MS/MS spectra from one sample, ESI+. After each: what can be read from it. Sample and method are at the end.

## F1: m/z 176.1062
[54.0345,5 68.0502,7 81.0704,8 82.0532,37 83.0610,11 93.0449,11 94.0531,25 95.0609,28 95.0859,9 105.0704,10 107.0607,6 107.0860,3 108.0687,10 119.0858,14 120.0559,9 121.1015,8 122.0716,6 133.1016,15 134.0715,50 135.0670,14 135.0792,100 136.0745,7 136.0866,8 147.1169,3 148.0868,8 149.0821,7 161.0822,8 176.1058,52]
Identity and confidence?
Fragments with one fitting formula: 148.0868 C8H10N3+, 136.0866 C7H10N3+, 134.0715 C7H8N3+, 133.1016 C10H13+, 122.0716 C6H8N3+, 120.0559 C6H6N3+, 119.0858 C9H11+, 107.0607 C6H7N2+, 105.0704 C8H9+, 95.0859 C7H11+, 81.0704 C6H9+, 68.0502 C4H6N+, 54.0345 C3H4N+. No confident formula. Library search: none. Elutes at 530 s.

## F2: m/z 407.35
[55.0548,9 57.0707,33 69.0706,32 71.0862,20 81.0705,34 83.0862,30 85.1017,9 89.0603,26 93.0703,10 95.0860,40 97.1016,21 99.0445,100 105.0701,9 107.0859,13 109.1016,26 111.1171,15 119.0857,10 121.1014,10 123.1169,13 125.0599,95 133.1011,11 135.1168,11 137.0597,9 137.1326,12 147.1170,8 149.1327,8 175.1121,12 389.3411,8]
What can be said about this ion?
Fragments with one fitting formula: 149.1327 C11H17+, 147.1170 C11H15+, 137.1326 C10H17+, 135.1168 C10H15+, 133.1011 C10H13+, 125.0599 C7H9O2+, 123.1169 C9H15+, 119.0857 C9H11+, 111.1171 C8H15+, 109.1016 C8H13+, 107.0859 C8H11+, 105.0701 C8H9+, 99.0445 C5H7O2+, 97.1016 C7H13+, 95.0860 C7H11+, 93.0703 C7H9+, 89.0603 C4H9O2+, 85.1017 C6H13+, 83.0862 C6H11+, 81.0705 C6H9+, 71.0862 C5H11+, 69.0706 C5H9+, 57.0707 C4H9+, 55.0548 C4H7+. Commonly read as 89.0603 (polyethylene glycol unit), though other structures fit. No confident formula. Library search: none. Elutes at 530 s.

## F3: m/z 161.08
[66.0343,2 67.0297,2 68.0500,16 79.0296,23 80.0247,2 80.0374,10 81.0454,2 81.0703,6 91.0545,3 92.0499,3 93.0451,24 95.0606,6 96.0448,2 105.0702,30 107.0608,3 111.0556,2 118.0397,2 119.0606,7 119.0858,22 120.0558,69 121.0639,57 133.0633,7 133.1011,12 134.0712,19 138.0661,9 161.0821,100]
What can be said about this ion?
Fragments with one fitting formula: 95.0606 C5H7N2+, 93.0451 C5H5N2+, 81.0703 C6H9+, 79.0296 C4H3N2+, 68.0500 C4H6N+. No confident formula. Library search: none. Elutes at 528 s.

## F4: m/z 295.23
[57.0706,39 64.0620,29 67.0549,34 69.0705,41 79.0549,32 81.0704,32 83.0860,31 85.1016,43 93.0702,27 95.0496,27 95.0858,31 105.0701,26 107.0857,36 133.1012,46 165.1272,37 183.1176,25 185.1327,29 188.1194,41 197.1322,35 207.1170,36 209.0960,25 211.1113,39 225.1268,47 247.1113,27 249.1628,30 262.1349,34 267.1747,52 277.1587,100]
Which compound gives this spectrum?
Fragments with one fitting formula: 95.0858 C7H11+, 95.0496 C6H7O+, 93.0702 C7H9+, 85.1016 C6H13+, 83.0860 C6H11+, 81.0704 C6H9+, 79.0549 C6H7+, 69.0705 C5H9+, 67.0549 C5H7+, 57.0706 C4H9+. No confident formula. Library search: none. Elutes at 531 s.

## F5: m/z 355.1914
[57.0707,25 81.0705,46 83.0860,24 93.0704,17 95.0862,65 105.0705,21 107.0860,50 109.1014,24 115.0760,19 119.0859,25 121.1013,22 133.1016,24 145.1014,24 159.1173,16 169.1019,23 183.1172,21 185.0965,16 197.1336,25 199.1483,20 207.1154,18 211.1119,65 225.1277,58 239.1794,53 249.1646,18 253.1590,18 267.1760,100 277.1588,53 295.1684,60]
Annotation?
Fragments with one fitting formula: 169.1019 C13H13+, 159.1173 C12H15+, 145.1014 C11H13+, 133.1016 C10H13+, 119.0859 C9H11+, 115.0760 C6H11O2+, 109.1014 C8H13+, 107.0860 C8H11+, 105.0705 C8H9+, 95.0862 C7H11+, 93.0704 C7H9+, 83.0860 C6H11+, 81.0705 C6H9+, 57.0707 C4H9+. No confident formula. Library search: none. Elutes at 530 s.

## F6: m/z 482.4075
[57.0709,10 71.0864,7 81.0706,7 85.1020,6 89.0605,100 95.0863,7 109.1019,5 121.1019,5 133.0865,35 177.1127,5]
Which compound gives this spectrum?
Fragments with one fitting formula: 133.0865 C6H13O3+, 109.1019 C8H13+, 95.0863 C7H11+, 89.0605 C4H9O2+, 85.1020 C6H13+, 81.0706 C6H9+, 71.0864 C5H11+. Commonly read as 133.0865 (polyethylene glycol unit), 89.0605 (polyethylene glycol unit), though other structures fit. No confident formula. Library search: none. Elutes at 529 s.

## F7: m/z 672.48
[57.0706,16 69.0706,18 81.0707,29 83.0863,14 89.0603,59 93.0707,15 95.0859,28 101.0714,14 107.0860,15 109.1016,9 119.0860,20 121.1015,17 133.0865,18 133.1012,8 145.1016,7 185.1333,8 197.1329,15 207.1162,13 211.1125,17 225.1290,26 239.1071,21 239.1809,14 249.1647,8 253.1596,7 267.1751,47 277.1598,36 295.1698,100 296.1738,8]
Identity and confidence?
Fragments with one fitting formula: 145.1016 C11H13+, 133.1012 C10H13+, 133.0865 C6H13O3+, 119.0860 C9H11+, 109.1016 C8H13+, 107.0860 C8H11+, 101.0714 C4H9N2O+, 95.0859 C7H11+, 93.0707 C7H9+, 89.0603 C4H9O2+, 83.0863 C6H11+, 81.0707 C6H9+, 69.0706 C5H9+, 57.0706 C4H9+. Commonly read as 133.0865 (polyethylene glycol unit), 89.0603 (polyethylene glycol unit), though other structures fit. No confident formula. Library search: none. Elutes at 530 s.

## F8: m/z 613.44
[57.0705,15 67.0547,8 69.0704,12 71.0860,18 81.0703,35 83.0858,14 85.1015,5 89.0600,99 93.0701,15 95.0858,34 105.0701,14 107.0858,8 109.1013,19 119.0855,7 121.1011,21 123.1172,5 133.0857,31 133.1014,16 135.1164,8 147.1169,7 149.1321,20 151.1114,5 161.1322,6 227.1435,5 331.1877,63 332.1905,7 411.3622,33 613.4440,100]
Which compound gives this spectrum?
Fragments with one fitting formula: 161.1322 C12H17+, 149.1321 C11H17+, 147.1169 C11H15+, 135.1164 C10H15+, 133.1014 C10H13+, 123.1172 C9H15+, 119.0855 C9H11+, 109.1013 C8H13+, 107.0858 C8H11+, 105.0701 C8H9+, 95.0858 C7H11+, 93.0701 C7H9+, 89.0600 C4H9O2+, 85.1015 C6H13+, 83.0858 C6H11+, 81.0703 C6H9+, 71.0860 C5H11+, 69.0704 C5H9+, 67.0547 C5H7+, 57.0705 C4H9+. Commonly read as 89.0600 (polyethylene glycol unit), though other structures fit. No confident formula. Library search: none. Elutes at 527 s.

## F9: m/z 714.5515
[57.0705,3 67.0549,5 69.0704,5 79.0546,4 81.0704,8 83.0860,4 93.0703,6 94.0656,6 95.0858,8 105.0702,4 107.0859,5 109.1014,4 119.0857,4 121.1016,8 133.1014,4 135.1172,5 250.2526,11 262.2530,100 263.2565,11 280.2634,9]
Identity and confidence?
Fragments with one fitting formula: 95.0858 C7H11+, 94.0656 C6H8N+, 93.0703 C7H9+, 81.0704 C6H9+, 67.0549 C5H7+. No confident formula. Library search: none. Elutes at 534 s.

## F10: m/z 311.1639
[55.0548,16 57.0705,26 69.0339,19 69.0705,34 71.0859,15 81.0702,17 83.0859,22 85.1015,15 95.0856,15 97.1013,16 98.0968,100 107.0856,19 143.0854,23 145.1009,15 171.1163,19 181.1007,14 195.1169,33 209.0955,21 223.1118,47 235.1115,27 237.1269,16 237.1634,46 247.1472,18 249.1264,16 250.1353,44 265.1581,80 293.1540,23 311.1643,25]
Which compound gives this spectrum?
Fragments with one fitting formula: 171.1163 C13H15+, 145.1009 C11H13+, 143.0854 C11H11+, 107.0856 C8H11+, 98.0968 C6H12N+, 97.1013 C7H13+, 95.0856 C7H11+, 85.1015 C6H13+, 83.0859 C6H11+, 81.0702 C6H9+, 71.0859 C5H11+, 69.0705 C5H9+, 69.0339 C4H5O+, 57.0705 C4H9+, 55.0548 C4H7+. No confident formula. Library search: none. Elutes at 526 s.

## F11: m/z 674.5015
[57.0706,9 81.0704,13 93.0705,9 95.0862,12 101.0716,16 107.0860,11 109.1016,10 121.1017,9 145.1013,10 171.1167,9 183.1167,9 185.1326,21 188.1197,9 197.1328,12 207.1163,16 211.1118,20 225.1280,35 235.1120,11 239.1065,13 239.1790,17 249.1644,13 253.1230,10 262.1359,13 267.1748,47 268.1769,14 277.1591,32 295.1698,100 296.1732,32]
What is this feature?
Fragments with one fitting formula: 171.1167 C13H15+, 145.1013 C11H13+, 109.1016 C8H13+, 107.0860 C8H11+, 101.0716 C4H9N2O+, 95.0862 C7H11+, 93.0705 C7H9+, 81.0704 C6H9+, 57.0706 C4H9+. No confident formula. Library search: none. Elutes at 530 s.

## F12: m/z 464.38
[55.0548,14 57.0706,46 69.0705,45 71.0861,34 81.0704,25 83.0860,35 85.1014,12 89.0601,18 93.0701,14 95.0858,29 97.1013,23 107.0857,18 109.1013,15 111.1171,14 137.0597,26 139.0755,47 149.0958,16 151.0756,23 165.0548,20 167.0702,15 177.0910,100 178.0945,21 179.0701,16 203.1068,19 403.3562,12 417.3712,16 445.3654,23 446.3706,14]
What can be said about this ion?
The ion is C29H51O4+. What was isolated is the M+1 isotope of that ion. Elutes at 532 s.

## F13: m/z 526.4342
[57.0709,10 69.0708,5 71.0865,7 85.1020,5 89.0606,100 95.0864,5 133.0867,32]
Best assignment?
Fragments with one fitting formula: 133.0867 C6H13O3+, 95.0864 C7H11+, 89.0606 C4H9O2+, 85.1020 C6H13+. Commonly read as 133.0867 (polyethylene glycol unit), 89.0606 (polyethylene glycol unit), though other structures fit. No confident formula. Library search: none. Elutes at 528 s.

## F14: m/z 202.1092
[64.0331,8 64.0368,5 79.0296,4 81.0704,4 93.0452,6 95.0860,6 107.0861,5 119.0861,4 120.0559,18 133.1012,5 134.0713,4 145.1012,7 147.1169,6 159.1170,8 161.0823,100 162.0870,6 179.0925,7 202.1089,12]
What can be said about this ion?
Fragments with one fitting formula: 145.1012 C11H13+, 133.1012 C10H13+, 120.0559 C6H6N3+, 95.0860 C7H11+, 93.0452 C5H5N2+. No confident formula. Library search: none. Elutes at 530 s.

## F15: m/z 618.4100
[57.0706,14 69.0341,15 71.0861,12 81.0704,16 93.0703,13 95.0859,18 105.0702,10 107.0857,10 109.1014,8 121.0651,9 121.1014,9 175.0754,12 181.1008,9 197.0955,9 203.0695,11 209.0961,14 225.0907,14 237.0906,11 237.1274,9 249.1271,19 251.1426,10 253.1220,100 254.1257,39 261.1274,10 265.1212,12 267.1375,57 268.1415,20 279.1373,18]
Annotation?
Tentative composition C36H57O8+. What was isolated is the M+1 isotope of that ion. Elutes at 533 s.

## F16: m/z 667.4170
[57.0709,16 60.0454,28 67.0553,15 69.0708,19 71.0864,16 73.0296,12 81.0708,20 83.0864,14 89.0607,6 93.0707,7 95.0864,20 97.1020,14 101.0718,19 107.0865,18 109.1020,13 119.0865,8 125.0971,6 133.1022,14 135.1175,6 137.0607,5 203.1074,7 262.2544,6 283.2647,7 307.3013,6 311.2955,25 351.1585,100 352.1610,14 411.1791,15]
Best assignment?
Fragments with one fitting formula: 135.1175 C10H15+, 125.0971 C8H13O+, 109.1020 C8H13+, 107.0865 C8H11+, 101.0718 C4H9N2O+, 97.1020 C7H13+, 95.0864 C7H11+, 93.0707 C7H9+, 83.0864 C6H11+. No confident formula. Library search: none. Elutes at 527 s.

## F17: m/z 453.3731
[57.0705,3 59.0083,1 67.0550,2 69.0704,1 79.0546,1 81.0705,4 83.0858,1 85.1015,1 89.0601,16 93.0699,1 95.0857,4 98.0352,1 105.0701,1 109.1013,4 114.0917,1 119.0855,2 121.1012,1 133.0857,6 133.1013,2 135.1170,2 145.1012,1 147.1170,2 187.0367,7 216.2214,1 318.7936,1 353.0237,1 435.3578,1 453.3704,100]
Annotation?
Fragments with one fitting formula: 147.1170 C11H15+, 145.1012 C11H13+, 135.1170 C10H15+, 133.1013 C10H13+, 119.0855 C9H11+, 114.0917 C6H12NO+, 109.1013 C8H13+, 105.0701 C8H9+, 98.0352 C3H4N3O+, 95.0857 C7H11+, 93.0699 C7H9+, 89.0601 C4H9O2+, 85.1015 C6H13+, 83.0858 C6H11+, 81.0705 C6H9+, 79.0546 C6H7+, 69.0704 C5H9+, 67.0550 C5H7+, 57.0705 C4H9+. Commonly read as 89.0601 (polyethylene glycol unit), though other structures fit. No confident formula. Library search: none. Elutes at 528 s.

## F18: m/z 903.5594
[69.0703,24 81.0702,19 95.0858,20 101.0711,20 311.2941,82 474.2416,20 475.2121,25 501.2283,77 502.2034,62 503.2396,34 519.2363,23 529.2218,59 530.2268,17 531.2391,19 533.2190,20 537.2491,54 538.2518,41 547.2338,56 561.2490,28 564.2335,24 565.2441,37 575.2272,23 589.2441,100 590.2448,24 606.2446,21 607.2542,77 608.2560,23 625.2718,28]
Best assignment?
Fragments with one fitting formula: 101.0711 C4H9N2O+, 95.0858 C7H11+, 81.0702 C6H9+, 69.0703 C5H9+. No confident formula. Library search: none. Elutes at 534 s.

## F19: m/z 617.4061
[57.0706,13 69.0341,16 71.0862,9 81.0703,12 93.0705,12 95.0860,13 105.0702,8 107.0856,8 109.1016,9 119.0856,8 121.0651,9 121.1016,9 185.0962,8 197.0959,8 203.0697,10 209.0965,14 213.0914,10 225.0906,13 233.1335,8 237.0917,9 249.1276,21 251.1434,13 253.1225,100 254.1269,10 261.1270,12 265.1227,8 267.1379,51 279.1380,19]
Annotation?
Fragments with one fitting formula: 121.0651 C8H9O+, 119.0856 C9H11+, 109.1016 C8H13+, 107.0856 C8H11+, 105.0702 C8H9+, 95.0860 C7H11+, 93.0705 C7H9+, 81.0703 C6H9+, 71.0862 C5H11+, 69.0341 C4H5O+, 57.0706 C4H9+. No confident formula. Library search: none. Elutes at 533 s.

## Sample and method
Sample origin: Euphorbiaceae
Mass spectrometer: Q-Exactive Plus
Preparation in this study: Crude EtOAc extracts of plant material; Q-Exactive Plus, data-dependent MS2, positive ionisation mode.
Material: plant crude extract
Extract: ethyl acetate
Setting: New Caledonia
Method: Q-Exactive Plus, ddMS2, positive mode
Dataset: New Caledonian Euphorbiaceae part1
